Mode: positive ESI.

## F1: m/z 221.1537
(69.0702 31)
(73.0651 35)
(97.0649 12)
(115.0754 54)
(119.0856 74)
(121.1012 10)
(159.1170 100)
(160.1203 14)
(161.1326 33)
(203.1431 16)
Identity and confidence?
C14H21O2+; most likely C14H20O2 as [M+H]+. No structure assigned. Eluted at 2.5 min.
Fragment ions: 69.0702 C5H9+; 73.0651 C4H9O+; 97.0649 C6H9O+; 115.0754 C6H11O2+; 119.0856 C9H11+; 159.1170 C12H15+ (C2H6O2 lost); 161.1326 C12H17+ (C2H4O2 lost); 203.1431 C14H19O+ (H2O lost)

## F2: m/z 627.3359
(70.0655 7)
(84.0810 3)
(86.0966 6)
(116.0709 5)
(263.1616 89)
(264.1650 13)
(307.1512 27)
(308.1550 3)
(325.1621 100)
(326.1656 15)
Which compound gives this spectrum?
Small ions: 86.0966 C5H12N+, 70.0655 C4H8N+. Eluted at 2.5 min.

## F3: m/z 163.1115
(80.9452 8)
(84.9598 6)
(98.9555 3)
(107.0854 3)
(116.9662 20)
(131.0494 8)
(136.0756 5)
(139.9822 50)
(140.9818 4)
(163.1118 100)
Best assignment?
Best ion formula, uncertain: C11H15O+. Another ion of the same compound would help confirm this. Eluted at 2.5 min.

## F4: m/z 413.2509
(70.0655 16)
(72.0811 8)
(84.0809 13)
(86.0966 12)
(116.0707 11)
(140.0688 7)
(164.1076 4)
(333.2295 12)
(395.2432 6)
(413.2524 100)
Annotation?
Small ions: 164.1076 C10H14NO+, 116.0707 C5H10NO2+, 86.0966 C5H12N+, 84.0809 C5H10N+, 72.0811 C4H10N+, 70.0655 C4H8N+. Possible markers: 86.0966 (leucine or isoleucine immonium), 84.0809 (lysine or pipecolate immonium), 70.0655 (proline immonium). Eluted at 2.5 min.

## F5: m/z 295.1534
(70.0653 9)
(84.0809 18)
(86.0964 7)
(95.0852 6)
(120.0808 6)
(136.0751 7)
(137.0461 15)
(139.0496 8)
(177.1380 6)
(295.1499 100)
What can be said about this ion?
Small ions: 120.0808 C8H10N+, 95.0852 C7H11+, 86.0964 C5H12N+, 84.0809 C5H10N+, 70.0653 C4H8N+. Possible markers: 120.0808 (phenylalanine immonium), 86.0964 (leucine or isoleucine immonium), 84.0809 (lysine or pipecolate immonium). Eluted at 2.5 min.

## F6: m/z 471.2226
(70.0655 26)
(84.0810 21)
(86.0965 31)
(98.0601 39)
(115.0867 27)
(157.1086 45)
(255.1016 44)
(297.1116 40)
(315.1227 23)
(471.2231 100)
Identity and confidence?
Small ions: 115.0867 C5H11N2O+, 86.0965 C5H12N+, 84.0810 C5H10N+, 70.0655 C4H8N+. Possible markers: 86.0965 (leucine or isoleucine immonium), 84.0810 (lysine or pipecolate immonium), 70.0655 (proline immonium). Eluted at 2.5 min.

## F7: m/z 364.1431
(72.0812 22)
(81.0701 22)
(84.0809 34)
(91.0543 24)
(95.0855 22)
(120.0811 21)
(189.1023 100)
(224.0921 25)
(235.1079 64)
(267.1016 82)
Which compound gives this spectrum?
Best ion formula, uncertain: C15H26NO7S+. A better scan would help confirm this. Eluted at 2.5 min.
Fragment ions: 72.0812 C4H10N+; 81.0701 C6H9+; 84.0809 C5H10N+; 91.0543 C7H7+; 95.0855 C7H11+; 120.0811 C8H10N+; 224.0921 C11H14NO4+

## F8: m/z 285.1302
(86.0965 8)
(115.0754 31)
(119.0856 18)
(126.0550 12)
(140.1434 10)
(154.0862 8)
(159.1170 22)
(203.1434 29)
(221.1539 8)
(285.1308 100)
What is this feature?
Small ions: 159.1170 C12H15+, 119.0856 C9H11+. Eluted at 2.5 min.

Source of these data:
Sample origin: Mus musculus
Acquired on: Q Exactive
Study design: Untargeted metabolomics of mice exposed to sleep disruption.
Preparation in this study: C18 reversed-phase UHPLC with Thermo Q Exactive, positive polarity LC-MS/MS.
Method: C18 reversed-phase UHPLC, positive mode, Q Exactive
Treatment: sleep disruption (group not specified)
Strain: C57BL/6N
Data set: ONR MouseStudy
Accession: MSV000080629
